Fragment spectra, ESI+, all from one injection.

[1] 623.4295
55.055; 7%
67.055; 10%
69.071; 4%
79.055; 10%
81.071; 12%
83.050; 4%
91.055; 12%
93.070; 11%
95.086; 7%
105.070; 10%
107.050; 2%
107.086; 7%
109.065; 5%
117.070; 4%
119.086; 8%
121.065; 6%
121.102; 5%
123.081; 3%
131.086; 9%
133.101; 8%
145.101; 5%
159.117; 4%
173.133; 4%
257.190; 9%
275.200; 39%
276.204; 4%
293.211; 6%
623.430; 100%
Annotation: Best ion formula, uncertain: C39H59O6+. Another ion of the same compound would help confirm this. Eluted at 13.4 min.
Peaks: 55.055 C4H7+; 67.055 C5H7+; 69.071 C5H9+; 79.055 C6H7+; 81.071 C6H9+; 83.050 C5H7O+; 91.055 C7H7+; 93.070 C7H9+; 95.086 C7H11+; 105.070 C8H9+; 107.050 C7H7O+; 107.086 C8H11+; 109.065 C7H9O+; 117.070 C9H9+; 119.086 C9H11+; 121.065 C8H9O+; 121.102 C9H13+; 123.081 C8H11O+; 131.086 C10H11+; 133.101 C10H13+; 145.101 C11H13+; 159.117 C12H15+; 173.133 C13H17+; 257.190 C18H25O+; 275.200 C18H27O2+; 293.211 C18H29O3+; 623.430 C39H59O6+ precursor

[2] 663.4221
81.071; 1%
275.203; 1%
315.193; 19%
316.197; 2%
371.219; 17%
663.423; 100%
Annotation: C39H60NaO7+; most likely C39H60O7 as [M+Na]+. No structure assigned. Eluted at 13.4 min.
Structure candidates for C39H60O7 [M+Na]+, most likely first: CCC=CCC1C(=O)C=CC1CCCCCCCC(=O)OCC(CO)OC(=O)CCCCCCCC1C=CC(=O)C1CC=CCC (in silico), p=13%; other, p=87%
Peaks: 81.071 C6H9+; 315.193 C18H28NaO3+; 663.423 C39H60NaO7+ precursor

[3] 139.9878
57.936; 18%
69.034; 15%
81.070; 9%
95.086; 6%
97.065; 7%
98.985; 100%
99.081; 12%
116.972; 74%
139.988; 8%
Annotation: Unassigned. Eluted at 13.2 min.

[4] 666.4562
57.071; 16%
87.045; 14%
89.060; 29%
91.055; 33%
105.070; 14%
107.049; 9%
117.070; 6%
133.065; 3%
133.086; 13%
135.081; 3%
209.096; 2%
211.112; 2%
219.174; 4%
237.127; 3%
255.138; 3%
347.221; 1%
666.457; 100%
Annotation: Best ion formula, uncertain: C37H64NO9+. Eluted at 13.1 min.
Peaks: 57.071 C4H9+; 87.045 C4H7O2+; 91.055 C7H7+; 105.070 C8H9+; 107.049 C7H7O+; 117.070 C9H9+; 133.065 C9H9O+; 135.081 C9H11O+; 209.096 C15H13O+; 211.112 C15H15O+; 219.174 C15H23O+; 237.127 C17H17O+; 255.138 C17H19O2+; 666.457 C37H64NO9+ precursor

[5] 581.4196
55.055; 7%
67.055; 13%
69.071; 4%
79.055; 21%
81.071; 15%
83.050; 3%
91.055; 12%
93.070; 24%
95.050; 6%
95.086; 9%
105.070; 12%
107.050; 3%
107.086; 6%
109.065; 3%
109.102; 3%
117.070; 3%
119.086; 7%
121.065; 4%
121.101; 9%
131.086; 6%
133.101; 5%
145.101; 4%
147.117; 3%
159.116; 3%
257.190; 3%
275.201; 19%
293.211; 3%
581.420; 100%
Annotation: Formula candidates: C37H57O5+ (83% of fragment height). If C37H57O5+: assigned ions: 293.211 C18H29O3+, 275.201 C18H27O2+, 257.190 C18H25O+, 159.116 C12H15+, 147.117 C11H15+, 145.101 C11H13+, 133.101 C10H13+, 131.086 C10H11+, 121.101 C9H13+, 121.065 C8H9O+, 119.086 C9H11+, 117.070 C9H9+, 109.102 C8H13+, 109.065 C7H9O+, 107.086 C8H11+, 107.050 C7H7O+, 105.070 C8H9+, 95.086 C7H11+, 95.050 C6H7O+, 93.070 C7H9+, 91.055 C7H7+, 83.050 C5H7O+, 81.071 C6H9+, 79.055 C6H7+, 69.071 C5H9+, 67.055 C5H7+, 55.055 C4H7+. Eluted at 13.3 min.

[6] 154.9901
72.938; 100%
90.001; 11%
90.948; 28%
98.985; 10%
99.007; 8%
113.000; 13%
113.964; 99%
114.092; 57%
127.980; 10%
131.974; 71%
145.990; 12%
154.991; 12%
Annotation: Probably not a sample metabolite as such: iron adduct ion, FeC4H7N2O+. Eluted at 13.2 min.

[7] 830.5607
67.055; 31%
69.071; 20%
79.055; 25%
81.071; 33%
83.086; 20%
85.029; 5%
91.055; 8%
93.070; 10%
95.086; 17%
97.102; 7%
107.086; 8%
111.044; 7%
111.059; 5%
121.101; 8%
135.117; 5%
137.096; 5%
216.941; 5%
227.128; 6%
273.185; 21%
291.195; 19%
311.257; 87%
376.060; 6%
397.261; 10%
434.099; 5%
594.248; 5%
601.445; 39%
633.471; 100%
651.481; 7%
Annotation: Low-mass fragments fit 135.117 C10H15+, 121.101 C9H13+, 111.044 C6H7O2+, 107.086 C8H11+, 97.102 C7H13+, 95.086 C7H11+, 93.070 C7H9+, 85.029 C4H5O2+, 83.086 C6H11+, 81.071 C6H9+, 79.055 C6H7+, 67.055 C5H7+. Eluted at 13.6 min.

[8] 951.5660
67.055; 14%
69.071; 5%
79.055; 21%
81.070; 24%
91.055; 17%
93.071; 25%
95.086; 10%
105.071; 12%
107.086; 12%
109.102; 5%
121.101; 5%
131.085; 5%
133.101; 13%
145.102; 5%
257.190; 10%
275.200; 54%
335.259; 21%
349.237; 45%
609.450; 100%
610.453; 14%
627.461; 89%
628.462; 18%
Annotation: Mass differences fit C12H20O10 to 627.461. Low-mass fragments fit 133.101 C10H13+, 131.085 C10H11+, 121.101 C9H13+, 109.102 C8H13+, 107.086 C8H11+, 105.071 C8H9+, 95.086 C7H11+, 93.071 C7H9+, 91.055 C7H7+, 81.070 C6H9+, 79.055 C6H7+. Often a marker: 91.055 (benzyl or tropylium); isomers are possible. Eluted at 13.2 min.

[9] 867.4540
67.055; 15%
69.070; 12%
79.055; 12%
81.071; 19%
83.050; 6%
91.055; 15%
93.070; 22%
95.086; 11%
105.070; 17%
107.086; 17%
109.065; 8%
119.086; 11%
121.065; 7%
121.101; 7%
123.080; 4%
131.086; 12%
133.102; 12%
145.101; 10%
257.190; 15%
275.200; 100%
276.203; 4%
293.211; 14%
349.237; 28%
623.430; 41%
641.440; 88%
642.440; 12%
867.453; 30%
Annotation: Low-mass fragments fit 145.101 C11H13+, 133.102 C10H13+, 131.086 C10H11+, 121.101 C9H13+, 121.065 C8H9O+, 119.086 C9H11+, 109.065 C7H9O+, 107.086 C8H11+, 105.070 C8H9+, 95.086 C7H11+, 93.070 C7H9+, 91.055 C7H7+, 83.050 C5H7O+, 79.055 C6H7+, 69.070 C5H9+. Often a marker: 91.055 (benzyl or tropylium); isomers are possible. Eluted at 13.3 min.

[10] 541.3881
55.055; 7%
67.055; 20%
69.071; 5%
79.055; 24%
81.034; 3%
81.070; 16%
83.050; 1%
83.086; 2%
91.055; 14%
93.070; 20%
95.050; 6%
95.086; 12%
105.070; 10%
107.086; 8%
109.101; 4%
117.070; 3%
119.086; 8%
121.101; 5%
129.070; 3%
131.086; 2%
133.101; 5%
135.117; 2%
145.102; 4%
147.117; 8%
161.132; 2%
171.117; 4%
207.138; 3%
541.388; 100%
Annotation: Best ion formula, uncertain: C34H53O5+. Eluted at 13.0 min.
Peaks: 55.055 C4H7+; 67.055 C5H7+; 69.071 C5H9+; 79.055 C6H7+; 81.034 C5H5O+; 81.070 C6H9+; 83.050 C5H7O+; 83.086 C6H11+; 91.055 C7H7+; 93.070 C7H9+; 95.050 C6H7O+; 95.086 C7H11+; 105.070 C8H9+; 107.086 C8H11+; 109.101 C8H13+; 117.070 C9H9+; 119.086 C9H11+; 121.101 C9H13+; 129.070 C10H9+; 131.086 C10H11+; 133.101 C10H13+; 135.117 C10H15+; 145.102 C11H13+; 147.117 C11H15+; 161.132 C12H17+; 171.117 C13H15+; 207.138 C13H19O2+; 541.388 C34H53O5+ precursor

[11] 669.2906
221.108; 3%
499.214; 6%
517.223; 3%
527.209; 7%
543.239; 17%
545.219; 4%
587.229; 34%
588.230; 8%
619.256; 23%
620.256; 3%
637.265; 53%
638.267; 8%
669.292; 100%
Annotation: Best ion formula, uncertain: C37H41N4O8+. Eluted at 13.0 min.
Peaks: 221.108 C15H13N2+; 499.214 C31H31O6+; 527.209 C32H31O7+; 545.219 C32H33O8+; 587.229 C35H31N4O5+ loss of C2H10O3; 619.256 C36H35N4O6+ loss of CH6O2; 637.265 C36H37N4O7+ loss of CH4O; 669.292 C37H41N4O8+ precursor

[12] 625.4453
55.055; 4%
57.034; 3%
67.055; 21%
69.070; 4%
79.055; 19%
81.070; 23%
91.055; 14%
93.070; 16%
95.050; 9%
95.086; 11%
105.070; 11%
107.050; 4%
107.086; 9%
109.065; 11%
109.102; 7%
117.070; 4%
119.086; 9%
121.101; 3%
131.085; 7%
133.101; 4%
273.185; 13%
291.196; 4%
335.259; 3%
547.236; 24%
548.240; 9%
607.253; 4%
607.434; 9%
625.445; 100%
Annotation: Best ion formula, uncertain: C39H61O6+. Eluted at 13.0 min.
Peaks: 55.055 C4H7+; 57.034 C3H5O+; 67.055 C5H7+; 69.070 C5H9+; 79.055 C6H7+; 81.070 C6H9+; 91.055 C7H7+; 93.070 C7H9+; 95.050 C6H7O+; 95.086 C7H11+; 105.070 C8H9+; 107.050 C7H7O+; 107.086 C8H11+; 109.065 C7H9O+; 109.102 C8H13+; 117.070 C9H9+; 119.086 C9H11+; 121.101 C9H13+; 131.085 C10H11+; 133.101 C10H13+; 273.185 C18H25O2+; 291.196 C18H27O3+; 335.259 C21H35O3+; 625.445 C39H61O6+ precursor

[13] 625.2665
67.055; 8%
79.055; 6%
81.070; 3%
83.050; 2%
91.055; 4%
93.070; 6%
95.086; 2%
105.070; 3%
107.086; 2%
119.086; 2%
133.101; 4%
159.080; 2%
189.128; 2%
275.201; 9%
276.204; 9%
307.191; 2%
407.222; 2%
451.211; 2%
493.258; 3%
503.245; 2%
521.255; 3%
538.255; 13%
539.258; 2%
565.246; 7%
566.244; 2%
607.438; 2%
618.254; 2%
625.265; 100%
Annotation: Best ion formula, uncertain: C35H37N4O7+. This scan alone may not settle the call. Eluted at 13.4 min.
Peaks: 67.055 C5H7+; 79.055 C6H7+; 81.070 C6H9+; 83.050 C5H7O+; 91.055 C7H7+; 93.070 C7H9+; 95.086 C7H11+; 105.070 C8H9+; 107.086 C8H11+; 119.086 C9H11+; 133.101 C10H13+; 189.128 C13H17O+; 275.201 C18H27O2+; 307.191 C18H27O4+; 407.222 C26H31O4+; 565.246 C33H33N4O5+ loss of C2H4O2; 625.265 C35H37N4O7+ precursor

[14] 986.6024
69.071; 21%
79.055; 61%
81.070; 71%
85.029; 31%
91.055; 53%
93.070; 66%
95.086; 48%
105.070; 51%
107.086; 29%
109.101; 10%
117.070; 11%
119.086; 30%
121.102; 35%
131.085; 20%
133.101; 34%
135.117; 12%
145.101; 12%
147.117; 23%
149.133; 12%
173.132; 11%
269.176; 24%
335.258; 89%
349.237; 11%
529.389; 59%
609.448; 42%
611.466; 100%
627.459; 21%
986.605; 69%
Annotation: Low-mass fragments fit 149.133 C11H17+, 147.117 C11H15+, 145.101 C11H13+, 135.117 C10H15+, 133.101 C10H13+, 131.085 C10H11+, 121.102 C9H13+, 119.086 C9H11+, 117.070 C9H9+, 109.101 C8H13+, 107.086 C8H11+, 105.070 C8H9+, 95.086 C7H11+, 93.070 C7H9+, 91.055 C7H7+, 85.029 C4H5O2+, 81.070 C6H9+, 79.055 C6H7+. Often a marker: 91.055 (benzyl or tropylium); isomers are possible. Eluted at 13.4 min.

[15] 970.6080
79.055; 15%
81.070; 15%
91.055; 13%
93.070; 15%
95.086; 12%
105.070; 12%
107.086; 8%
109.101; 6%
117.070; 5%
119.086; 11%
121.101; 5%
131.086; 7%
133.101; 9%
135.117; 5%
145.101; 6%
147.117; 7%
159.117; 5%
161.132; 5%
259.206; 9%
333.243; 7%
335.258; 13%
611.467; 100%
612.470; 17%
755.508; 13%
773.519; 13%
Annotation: Low-mass fragments fit 159.117 C12H15+, 147.117 C11H15+, 145.101 C11H13+, 133.101 C10H13+, 131.086 C10H11+, 121.101 C9H13+, 119.086 C9H11+, 117.070 C9H9+, 109.101 C8H13+, 107.086 C8H11+, 105.070 C8H9+, 95.086 C7H11+, 93.070 C7H9+, 91.055 C7H7+, 81.070 C6H9+, 79.055 C6H7+. Eluted at 13.4 min.

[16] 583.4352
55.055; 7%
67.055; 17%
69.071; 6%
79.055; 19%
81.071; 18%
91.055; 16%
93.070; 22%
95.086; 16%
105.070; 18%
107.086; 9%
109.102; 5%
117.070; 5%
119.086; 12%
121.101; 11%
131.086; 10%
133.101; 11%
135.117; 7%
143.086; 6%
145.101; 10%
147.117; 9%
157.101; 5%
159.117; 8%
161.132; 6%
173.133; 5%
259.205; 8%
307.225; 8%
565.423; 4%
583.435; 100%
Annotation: Best ion formula, uncertain: C37H59O5+. Eluted at 13.5 min.
Peaks: 55.055 C4H7+; 67.055 C5H7+; 69.071 C5H9+; 79.055 C6H7+; 81.071 C6H9+; 91.055 C7H7+; 93.070 C7H9+; 95.086 C7H11+; 105.070 C8H9+; 107.086 C8H11+; 109.102 C8H13+; 117.070 C9H9+; 119.086 C9H11+; 121.101 C9H13+; 131.086 C10H11+; 133.101 C10H13+; 135.117 C10H15+; 143.086 C11H11+; 145.101 C11H13+; 147.117 C11H15+; 157.101 C12H13+; 159.117 C12H15+; 161.132 C12H17+; 173.133 C13H17+; 583.435 C37H59O5+ precursor

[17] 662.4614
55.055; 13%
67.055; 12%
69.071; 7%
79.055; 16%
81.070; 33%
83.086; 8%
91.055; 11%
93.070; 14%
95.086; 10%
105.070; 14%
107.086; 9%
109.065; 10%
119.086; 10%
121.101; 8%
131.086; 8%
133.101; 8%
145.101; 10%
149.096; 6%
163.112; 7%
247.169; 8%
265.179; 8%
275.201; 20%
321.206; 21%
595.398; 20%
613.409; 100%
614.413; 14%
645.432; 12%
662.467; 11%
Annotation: Low-mass fragments fit 163.112 C11H15O+, 149.096 C10H13O+, 145.101 C11H13+, 133.101 C10H13+, 131.086 C10H11+, 121.101 C9H13+, 119.086 C9H11+, 109.065 C7H9O+, 107.086 C8H11+, 105.070 C8H9+, 95.086 C7H11+, 93.070 C7H9+, 91.055 C7H7+, 83.086 C6H11+, 81.070 C6H9+, 79.055 C6H7+, 69.071 C5H9+. Eluted at 13.1 min.

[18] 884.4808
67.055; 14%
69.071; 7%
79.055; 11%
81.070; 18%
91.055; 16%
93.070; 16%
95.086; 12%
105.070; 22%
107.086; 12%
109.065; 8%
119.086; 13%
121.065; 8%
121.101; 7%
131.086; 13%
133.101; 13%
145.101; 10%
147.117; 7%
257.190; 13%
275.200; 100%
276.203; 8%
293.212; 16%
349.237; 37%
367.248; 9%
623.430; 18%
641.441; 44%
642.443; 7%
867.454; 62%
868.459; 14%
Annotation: Low-mass fragments fit 147.117 C11H15+, 145.101 C11H13+, 133.101 C10H13+, 131.086 C10H11+, 121.101 C9H13+, 121.065 C8H9O+, 119.086 C9H11+, 109.065 C7H9O+, 107.086 C8H11+, 105.070 C8H9+, 95.086 C7H11+, 93.070 C7H9+, 91.055 C7H7+, 81.070 C6H9+, 79.055 C6H7+. Often a marker: 91.055 (benzyl or tropylium); isomers are possible. Eluted at 13.4 min.

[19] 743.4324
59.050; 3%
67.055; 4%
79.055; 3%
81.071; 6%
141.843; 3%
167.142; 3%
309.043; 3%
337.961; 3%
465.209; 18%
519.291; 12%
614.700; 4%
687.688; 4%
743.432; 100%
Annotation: Best ion formula, uncertain: C40H64NaO11+. Eluted at 13.1 min.

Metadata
Sample: run type: pooled QC
Dataset: MetaboLights MTBLS1550 - GNPS Metabolomics analysis identifies metabolites associated with systemic acquired resistance in Arabidopsis
